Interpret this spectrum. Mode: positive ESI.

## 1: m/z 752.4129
[70.0651, 1.00] [C4H8N+]
[86.0963, 0.37] [C5H12N+]
[110.0712, 0.73] [C5H8N3+]
[166.0613, 0.15] [C7H8N3O2+]
[207.1240, 0.15] [C10H15N4O+]
[235.1186, 0.71] [C11H15N4O2+]
[490.2767, 0.18] [C23H36N7O5+]
[568.2912, 0.30] [C33H38N5O4+]
[603.3600, 0.14]
[752.4106, 0.25] [C42H54N7O6+ (precursor)]
Interpretation: Ion formula probably C42H54N7O6+. This ion alone may not settle the call. Confidence 0.57. Retention 241 s.

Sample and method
Sample origin: Mus musculus
MS platform: Q Exactive
Material: ileum
Extract: 70% methanol
Dataset: BAAT knockout mouse metabolome
Accession: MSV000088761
